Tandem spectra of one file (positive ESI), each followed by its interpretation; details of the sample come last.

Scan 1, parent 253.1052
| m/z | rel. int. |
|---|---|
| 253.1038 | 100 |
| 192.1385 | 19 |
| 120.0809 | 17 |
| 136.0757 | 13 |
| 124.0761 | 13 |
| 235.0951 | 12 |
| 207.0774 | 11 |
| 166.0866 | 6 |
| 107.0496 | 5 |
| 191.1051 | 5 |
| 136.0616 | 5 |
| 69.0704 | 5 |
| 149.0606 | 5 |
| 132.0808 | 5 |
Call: Losses from the precursor: H2O to 235.0951. Fragments with one fitting formula: 132.0808 C9H10N+, 120.0809 C8H10N+, 69.0704 C5H9+. Observed at 78 s.

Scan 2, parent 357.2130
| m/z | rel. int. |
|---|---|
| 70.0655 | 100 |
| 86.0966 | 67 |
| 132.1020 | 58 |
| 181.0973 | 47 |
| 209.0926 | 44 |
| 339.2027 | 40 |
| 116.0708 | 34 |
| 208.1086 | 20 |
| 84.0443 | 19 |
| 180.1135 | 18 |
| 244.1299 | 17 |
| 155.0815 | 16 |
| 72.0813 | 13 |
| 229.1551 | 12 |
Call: Ion formula probably C16H29N4O5+. This spectrum alone may not be enough to confirm it. Observed at 70 s.
Ranked candidates for C16H28N4O5 [M+H]+: PyroGlu-Val-Lys, CC(C)C(NC(=O)C1CCC(=O)N1)C(=O)NC(CCCCN)C(=O)O, p=0.19 | none of these, p=0.81
Assigned peaks: 70.0655 C4H8N+ | 72.0813 C4H10N+ | 84.0443 C4H6NO+ | 86.0966 C5H12N+ | 116.0708 C5H10NO2+ | 132.1020 C6H14NO2+ | 155.0815 C7H11N2O2+ | 180.1135 C9H14N3O+ | 181.0973 C9H13N2O2+ | 208.1086 C10H14N3O2+ | 209.0926 C10H13N2O3+ | 229.1551 C11H21N2O3+ | 244.1299 C10H18N3O4+ | 339.2027 C16H27N4O4+ (H2O lost)

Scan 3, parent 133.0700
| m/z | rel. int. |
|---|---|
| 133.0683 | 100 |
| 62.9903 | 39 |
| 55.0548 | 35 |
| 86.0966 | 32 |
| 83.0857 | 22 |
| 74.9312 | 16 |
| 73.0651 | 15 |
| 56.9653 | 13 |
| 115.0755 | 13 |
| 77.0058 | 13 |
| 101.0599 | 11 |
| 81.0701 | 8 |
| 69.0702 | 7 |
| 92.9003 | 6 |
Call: Fragments with one fitting formula: 83.0857 C6H11+, 69.0702 C5H9+, 55.0548 C4H7+. Observed at 77 s.

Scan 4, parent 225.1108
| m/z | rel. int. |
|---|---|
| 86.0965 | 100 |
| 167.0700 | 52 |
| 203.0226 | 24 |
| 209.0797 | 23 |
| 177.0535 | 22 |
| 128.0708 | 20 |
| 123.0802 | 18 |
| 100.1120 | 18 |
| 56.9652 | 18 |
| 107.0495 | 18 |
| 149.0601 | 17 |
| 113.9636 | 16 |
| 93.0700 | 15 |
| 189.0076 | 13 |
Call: Fragments with one fitting formula: 93.0700 C7H9+, 86.0965 C5H12N+. Observed at 78 s.

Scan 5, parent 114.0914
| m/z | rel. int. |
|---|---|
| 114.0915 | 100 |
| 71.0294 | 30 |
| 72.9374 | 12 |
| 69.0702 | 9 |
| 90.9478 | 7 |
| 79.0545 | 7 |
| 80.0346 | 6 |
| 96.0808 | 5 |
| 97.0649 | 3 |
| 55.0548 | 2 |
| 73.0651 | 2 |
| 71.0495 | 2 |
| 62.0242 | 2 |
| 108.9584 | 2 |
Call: The ion is C6H12NO+. Observed at 82 s.

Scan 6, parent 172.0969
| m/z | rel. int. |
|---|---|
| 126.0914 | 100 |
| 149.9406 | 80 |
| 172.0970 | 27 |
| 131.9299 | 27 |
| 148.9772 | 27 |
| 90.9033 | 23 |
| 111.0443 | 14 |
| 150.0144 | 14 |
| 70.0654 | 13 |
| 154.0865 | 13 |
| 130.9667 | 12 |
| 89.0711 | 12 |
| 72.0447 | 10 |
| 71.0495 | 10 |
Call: C8H14NO3+; most likely C8H13NO3 as [M+H]+. No structure assigned. Observed at 75 s.

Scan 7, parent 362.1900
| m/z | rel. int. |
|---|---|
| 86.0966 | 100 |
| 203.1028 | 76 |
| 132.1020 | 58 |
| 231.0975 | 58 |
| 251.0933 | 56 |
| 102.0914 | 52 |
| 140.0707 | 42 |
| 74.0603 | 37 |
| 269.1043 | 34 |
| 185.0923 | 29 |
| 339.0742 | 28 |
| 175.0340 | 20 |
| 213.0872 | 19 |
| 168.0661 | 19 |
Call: Fragments with one fitting formula: 86.0966 C5H12N+, 74.0603 C3H8NO+. Observed at 71 s.

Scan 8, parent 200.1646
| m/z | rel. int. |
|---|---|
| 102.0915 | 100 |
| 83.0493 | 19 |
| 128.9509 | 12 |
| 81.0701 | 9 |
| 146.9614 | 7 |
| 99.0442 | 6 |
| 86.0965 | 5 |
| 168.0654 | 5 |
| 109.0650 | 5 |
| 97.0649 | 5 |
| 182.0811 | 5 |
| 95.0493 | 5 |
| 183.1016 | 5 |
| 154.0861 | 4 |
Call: C11H22NO2+; most likely C11H21NO2 as [M+H]+. No structure assigned. This scan alone may not settle the call. Observed at 81 s.
Assigned peaks: 81.0701 C6H9+ | 83.0493 C5H7O+ | 86.0965 C5H12N+ | 95.0493 C6H7O+ | 97.0649 C6H9O+ | 99.0442 C5H7O2+ | 102.0915 C5H12NO+ (C6H10O lost) | 109.0650 C7H9O+ (C4H13NO lost)

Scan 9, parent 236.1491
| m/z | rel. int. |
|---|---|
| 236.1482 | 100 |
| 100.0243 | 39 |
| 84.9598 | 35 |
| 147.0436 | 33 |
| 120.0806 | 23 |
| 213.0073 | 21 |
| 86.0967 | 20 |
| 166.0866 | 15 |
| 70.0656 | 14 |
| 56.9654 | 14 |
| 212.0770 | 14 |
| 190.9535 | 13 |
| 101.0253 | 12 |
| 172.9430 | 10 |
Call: Fragments with one fitting formula: 86.0967 C5H12N+, 70.0656 C4H8N+. Observed at 75 s.

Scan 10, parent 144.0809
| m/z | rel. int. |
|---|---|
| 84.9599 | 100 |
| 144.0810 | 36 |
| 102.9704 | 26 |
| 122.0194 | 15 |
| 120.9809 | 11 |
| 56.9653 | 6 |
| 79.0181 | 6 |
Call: Ion formula probably C10H10N+. Much of the strong signal is not assigned to this ion. Observed at 73 s.

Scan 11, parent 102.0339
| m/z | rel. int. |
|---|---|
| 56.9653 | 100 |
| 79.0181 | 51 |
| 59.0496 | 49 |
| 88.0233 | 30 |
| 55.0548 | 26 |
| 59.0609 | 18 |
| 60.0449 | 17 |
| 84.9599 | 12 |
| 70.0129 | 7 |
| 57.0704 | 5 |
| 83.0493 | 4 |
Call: No annotation. Observed at 72 s.

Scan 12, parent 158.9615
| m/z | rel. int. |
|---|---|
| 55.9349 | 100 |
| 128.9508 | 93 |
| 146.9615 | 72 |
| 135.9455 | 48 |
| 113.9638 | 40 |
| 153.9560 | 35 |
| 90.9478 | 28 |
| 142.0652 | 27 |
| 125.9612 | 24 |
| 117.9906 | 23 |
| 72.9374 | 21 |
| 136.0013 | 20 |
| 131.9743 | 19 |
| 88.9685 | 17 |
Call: Reads as inorganic or metal-containing ion. Observed at 80 s.

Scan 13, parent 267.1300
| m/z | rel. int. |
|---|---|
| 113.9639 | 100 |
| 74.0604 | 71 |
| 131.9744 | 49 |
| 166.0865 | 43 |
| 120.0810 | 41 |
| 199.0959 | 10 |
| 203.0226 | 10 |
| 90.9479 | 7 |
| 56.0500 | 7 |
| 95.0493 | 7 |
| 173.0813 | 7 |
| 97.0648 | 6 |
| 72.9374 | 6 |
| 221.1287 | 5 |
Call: Fragments with one fitting formula: 74.0604 C3H8NO+, 56.0500 C3H6N+. Observed at 77 s.

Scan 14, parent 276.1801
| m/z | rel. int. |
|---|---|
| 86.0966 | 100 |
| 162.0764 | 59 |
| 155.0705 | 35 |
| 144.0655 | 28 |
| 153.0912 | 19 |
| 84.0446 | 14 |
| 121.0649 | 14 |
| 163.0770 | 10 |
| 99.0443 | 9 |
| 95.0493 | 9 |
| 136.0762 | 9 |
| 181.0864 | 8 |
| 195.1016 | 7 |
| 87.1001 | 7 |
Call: Ion formula probably C13H26NO5+. This scan alone may not settle the call. Observed at 80 s.
Assigned peaks: 84.0446 C4H6NO+ | 86.0966 C5H12N+ | 95.0493 C6H7O+ | 99.0443 C5H7O2+ | 121.0649 C8H9O+ | 136.0762 C8H10NO+ | 144.0655 C6H10NO3+ | 162.0764 C6H12NO4+ | 181.0864 C10H13O3+ (C3H13NO2 lost) | 195.1016 C11H15O3+ (C2H11NO2 lost)

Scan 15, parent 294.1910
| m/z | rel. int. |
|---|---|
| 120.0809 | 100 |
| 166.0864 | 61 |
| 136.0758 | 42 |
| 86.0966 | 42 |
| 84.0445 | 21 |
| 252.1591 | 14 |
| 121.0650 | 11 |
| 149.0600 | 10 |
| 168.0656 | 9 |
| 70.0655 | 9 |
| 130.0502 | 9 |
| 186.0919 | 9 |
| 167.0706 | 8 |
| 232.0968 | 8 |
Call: C13H28NO6+; most likely C13H27NO6 as [M+H]+. No structure assigned. This scan alone may not settle the call. Observed at 88 s.
Assigned peaks: 70.0655 C4H8N+ | 84.0445 C4H6NO+ | 86.0966 C5H12N+ | 120.0809 C8H10N+ | 121.0650 C8H9O+ | 130.0502 C5H8NO3+ | 136.0758 C8H10NO+ | 149.0600 C9H9O2+

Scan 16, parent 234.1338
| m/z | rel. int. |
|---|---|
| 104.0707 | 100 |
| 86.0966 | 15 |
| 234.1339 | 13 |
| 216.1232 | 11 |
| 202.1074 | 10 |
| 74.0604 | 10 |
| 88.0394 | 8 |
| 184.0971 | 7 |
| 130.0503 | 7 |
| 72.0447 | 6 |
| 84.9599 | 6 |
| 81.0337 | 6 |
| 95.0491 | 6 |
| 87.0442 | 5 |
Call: [M+H]+ of C10H19NO5; best candidate, uncertain: Methyl pantothenate, COC(=O)CCNC(=O)C(O)C(C)(C)CO. Likely class: Carboxylic acids and derivatives. Observed at 87 s.
Ranked candidates for C10H19NO5 [M+H]+: Methyl pantothenate, COC(=O)CCNC(=O)C(O)C(C)(C)CO, p=0.61 | none of these, p=0.39
Assigned peaks: 72.0447 C3H6NO+ | 74.0604 C3H8NO+ | 81.0337 C5H5O+ | 86.0966 C5H12N+ | 87.0442 C4H7O2+ | 88.0394 C3H6NO2+ | 95.0491 C6H7O+ | 104.0707 C4H10NO2+ | 130.0503 C5H8NO3+ | 184.0971 C9H14NO3+ (CH6O2 lost) | 202.1074 C9H16NO4+ (CH4O lost) | 216.1232 C10H18NO4+ (H2O lost) | 234.1339 precursor

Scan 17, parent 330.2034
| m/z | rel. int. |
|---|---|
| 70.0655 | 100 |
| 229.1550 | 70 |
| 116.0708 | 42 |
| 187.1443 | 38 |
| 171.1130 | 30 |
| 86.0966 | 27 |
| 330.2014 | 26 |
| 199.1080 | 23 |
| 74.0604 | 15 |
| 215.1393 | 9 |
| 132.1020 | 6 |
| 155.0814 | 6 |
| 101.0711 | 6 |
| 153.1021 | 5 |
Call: C15H28N3O5+; most likely C15H27N3O5 as [M+H]+. No structure assigned. Observed at 88 s.
Ranked candidates for C15H27N3O5 [M+H]+: Thr-Ile-Pro, CCC(C)C(NC(=O)C(N)C(C)O)C(=O)N1CCCC1C(=O)O, p=0.18 | Thr-Pro-Ile, CCC(C)C(NC(=O)C1CCCN1C(=O)C(N)C(C)O)C(=O)O, p=0.04 | none of these, p=0.78
Assigned peaks: 70.0655 C4H8N+ | 74.0604 C3H8NO+ | 86.0966 C5H12N+ | 101.0711 C4H9N2O+ | 116.0708 C5H10NO2+ | 132.1020 C6H14NO2+ | 153.1021 C8H13N2O+ | 155.0814 C7H11N2O2+ | 171.1130 C8H15N2O2+ | 187.1443 C9H19N2O2+ | 199.1080 C9H15N2O3+ | 215.1393 C10H19N2O3+ | 229.1550 C11H21N2O3+ | 330.2014 precursor

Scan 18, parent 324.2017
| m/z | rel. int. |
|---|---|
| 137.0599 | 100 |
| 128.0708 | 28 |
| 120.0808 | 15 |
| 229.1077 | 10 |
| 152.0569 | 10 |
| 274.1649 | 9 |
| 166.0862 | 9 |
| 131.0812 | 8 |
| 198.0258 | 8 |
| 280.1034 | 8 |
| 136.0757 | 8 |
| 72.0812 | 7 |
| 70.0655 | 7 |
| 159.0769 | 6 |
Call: The ion is C14H30NO7+. This scan alone may not settle the call. Observed at 83 s.
Assigned peaks: 137.0599 C8H9O2+ | 166.0862 C9H12NO2+ | 229.1077 C11H17O5+ (C3H13NO2 lost) | 274.1649 C13H24NO5+ (CH6O2 lost)

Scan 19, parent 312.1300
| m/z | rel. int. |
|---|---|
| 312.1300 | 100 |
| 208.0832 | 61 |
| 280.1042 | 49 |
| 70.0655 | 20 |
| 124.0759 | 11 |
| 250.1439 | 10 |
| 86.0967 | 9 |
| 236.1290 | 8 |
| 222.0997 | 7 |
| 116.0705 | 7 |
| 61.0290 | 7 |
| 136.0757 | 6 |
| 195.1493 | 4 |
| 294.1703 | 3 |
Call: Losses from the precursor: CH4O to 280.1042. Fragments with one fitting formula: 116.0705 C5H10NO2+, 86.0967 C5H12N+, 70.0655 C4H8N+, 61.0290 C2H5O2+. Candidate ion formulas, none certain: C12H26NO4S2+, score 0.08. Observed at 83 s.

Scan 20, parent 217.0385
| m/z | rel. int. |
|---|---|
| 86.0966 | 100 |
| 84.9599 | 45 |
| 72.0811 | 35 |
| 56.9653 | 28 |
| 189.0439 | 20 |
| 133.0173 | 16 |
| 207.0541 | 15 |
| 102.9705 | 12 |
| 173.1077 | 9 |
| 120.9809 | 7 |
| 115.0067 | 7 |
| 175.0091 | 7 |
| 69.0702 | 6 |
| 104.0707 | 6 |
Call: Losses from the precursor: CO to 189.0439. Fragments with one fitting formula: 69.0702 C5H9+. Observed at 74 s.

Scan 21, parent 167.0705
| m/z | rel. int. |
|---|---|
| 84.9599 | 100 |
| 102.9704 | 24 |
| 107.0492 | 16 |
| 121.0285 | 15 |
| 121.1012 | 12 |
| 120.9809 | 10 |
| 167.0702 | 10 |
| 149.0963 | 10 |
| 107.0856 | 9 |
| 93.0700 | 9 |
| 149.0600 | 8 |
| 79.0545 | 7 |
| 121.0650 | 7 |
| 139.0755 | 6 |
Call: C9H11O3+; most likely C9H10O3 as [M+H]+. No structure assigned. Much of the strong signal is not assigned to this ion. Observed at 87 s.

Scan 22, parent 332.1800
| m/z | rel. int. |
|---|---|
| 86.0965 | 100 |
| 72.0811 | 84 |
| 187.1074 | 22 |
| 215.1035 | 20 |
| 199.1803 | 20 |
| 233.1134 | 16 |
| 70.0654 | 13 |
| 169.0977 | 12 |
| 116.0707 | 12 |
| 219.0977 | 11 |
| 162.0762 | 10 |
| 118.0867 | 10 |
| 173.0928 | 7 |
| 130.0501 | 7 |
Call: [M+H]+ of C14H25N3O6; a weak lead is Val-Asp-Val, CC(C)C(N)C(=O)NC(CC(=O)O)C(=O)NC(C(=O)O)C(C)C or something close to it. Observed at 76 s.
Ranked candidates for C14H25N3O6 [M+H]+: Val-Asp-Val, CC(C)C(N)C(=O)NC(CC(=O)O)C(=O)NC(C(=O)O)C(C)C, p=0.56 | none of these, p=0.44
Assigned peaks: 70.0654 C4H8N+ | 72.0811 C4H10N+ | 86.0965 C5H12N+ | 116.0707 C5H10NO2+ | 118.0867 C5H12NO2+ | 130.0501 C5H8NO3+ | 162.0762 C6H12NO4+ | 169.0977 C8H13N2O2+ | 173.0928 C7H13N2O3+ | 187.1074 C8H15N2O3+ | 199.1803 C11H23N2O+ | 215.1035 C9H15N2O4+ | 219.0977 C8H15N2O5+ | 233.1134 C9H17N2O5+ (C5H9NO lost)

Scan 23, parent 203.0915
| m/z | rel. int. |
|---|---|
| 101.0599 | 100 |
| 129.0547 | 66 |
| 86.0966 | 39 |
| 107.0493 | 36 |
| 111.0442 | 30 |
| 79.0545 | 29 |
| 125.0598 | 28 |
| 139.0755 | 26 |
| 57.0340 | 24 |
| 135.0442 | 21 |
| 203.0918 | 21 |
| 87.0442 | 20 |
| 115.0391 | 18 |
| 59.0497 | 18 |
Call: Losses from the precursor: CH2O2 + H2O to 139.0755, C6H10O4 to 57.0340. Fragments with one fitting formula: 115.0391 C5H7O3+, 87.0442 C4H7O2+, 79.0545 C6H7+, 59.0497 C3H7O+, 57.0340 C3H5O+. Observed at 87 s.

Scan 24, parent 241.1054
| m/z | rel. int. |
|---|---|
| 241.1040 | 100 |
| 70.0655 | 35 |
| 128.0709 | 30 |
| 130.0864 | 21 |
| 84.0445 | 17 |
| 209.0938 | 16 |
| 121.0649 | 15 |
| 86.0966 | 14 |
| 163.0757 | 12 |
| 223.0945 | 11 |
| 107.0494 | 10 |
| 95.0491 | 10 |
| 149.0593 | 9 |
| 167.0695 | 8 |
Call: Losses from the precursor: H2O to 223.0945. Fragments with one fitting formula: 86.0966 C5H12N+, 84.0445 C4H6NO+, 70.0655 C4H8N+. Observed at 84 s.

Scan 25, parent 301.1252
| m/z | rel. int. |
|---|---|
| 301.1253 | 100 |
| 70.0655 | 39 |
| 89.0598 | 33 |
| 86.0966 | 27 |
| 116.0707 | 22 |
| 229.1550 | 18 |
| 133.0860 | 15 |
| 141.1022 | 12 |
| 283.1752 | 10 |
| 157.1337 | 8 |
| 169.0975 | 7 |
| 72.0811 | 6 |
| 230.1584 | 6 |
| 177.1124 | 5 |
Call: Fragments with one fitting formula: 116.0707 C5H10NO2+, 89.0598 C4H9O2+, 86.0966 C5H12N+, 72.0811 C4H10N+, 70.0655 C4H8N+. Candidate ion formulas, none certain: C9H21N2O9+, score 0.24. Observed at 84 s.

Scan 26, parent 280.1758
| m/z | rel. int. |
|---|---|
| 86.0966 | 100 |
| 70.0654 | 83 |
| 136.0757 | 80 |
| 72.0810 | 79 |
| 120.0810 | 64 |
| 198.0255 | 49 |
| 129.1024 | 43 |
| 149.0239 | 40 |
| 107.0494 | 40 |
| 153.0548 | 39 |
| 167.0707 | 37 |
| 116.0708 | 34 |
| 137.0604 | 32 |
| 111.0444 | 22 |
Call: Ion formula probably C12H26NO6+. This ion alone may not settle the call. Observed at 84 s.
Assigned peaks: 70.0654 C4H8N+ | 72.0810 C4H10N+ | 86.0966 C5H12N+ | 107.0494 C7H7O+ | 111.0444 C6H7O2+ | 116.0708 C5H10NO2+ | 120.0810 C8H10N+ | 136.0757 C8H10NO+ | 137.0604 C8H9O2+ | 153.0548 C8H9O3+ | 167.0707 C9H11O3+

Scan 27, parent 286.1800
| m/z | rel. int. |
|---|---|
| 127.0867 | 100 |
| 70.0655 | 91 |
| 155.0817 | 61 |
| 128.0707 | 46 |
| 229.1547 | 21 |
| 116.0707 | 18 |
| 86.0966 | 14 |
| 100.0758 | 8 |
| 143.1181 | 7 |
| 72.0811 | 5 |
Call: Fragments with one fitting formula: 116.0707 C5H10NO2+, 86.0966 C5H12N+, 72.0811 C4H10N+, 70.0655 C4H8N+. Observed at 85 s.

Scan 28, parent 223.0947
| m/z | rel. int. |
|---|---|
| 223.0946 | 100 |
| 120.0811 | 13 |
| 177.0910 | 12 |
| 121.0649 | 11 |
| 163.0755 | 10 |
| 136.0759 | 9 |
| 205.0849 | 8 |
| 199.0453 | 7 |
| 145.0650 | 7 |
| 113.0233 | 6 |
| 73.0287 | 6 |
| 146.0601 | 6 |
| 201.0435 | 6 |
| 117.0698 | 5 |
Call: Losses from the precursor: H2O to 205.0849. Fragments with one fitting formula: 120.0811 C8H10N+, 117.0698 C9H9+, 113.0233 C5H5O3+, 73.0287 C3H5O2+. Observed at 85 s.

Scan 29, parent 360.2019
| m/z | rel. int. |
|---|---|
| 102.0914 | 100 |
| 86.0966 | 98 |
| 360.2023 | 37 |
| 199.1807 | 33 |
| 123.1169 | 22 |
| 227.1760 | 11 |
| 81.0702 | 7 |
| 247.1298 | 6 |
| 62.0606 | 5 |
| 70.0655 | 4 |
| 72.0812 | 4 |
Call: Fragments with one fitting formula: 123.1169 C9H15+, 86.0966 C5H12N+, 81.0702 C6H9+, 62.0606 C2H8NO+. Observed at 76 s.

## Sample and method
Source given for the study: environmental samples
Acquired on: Q Exactive
Preparation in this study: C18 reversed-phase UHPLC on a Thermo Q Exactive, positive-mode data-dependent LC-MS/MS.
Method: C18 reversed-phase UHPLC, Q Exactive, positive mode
Title: EMP 500 Metabolomics
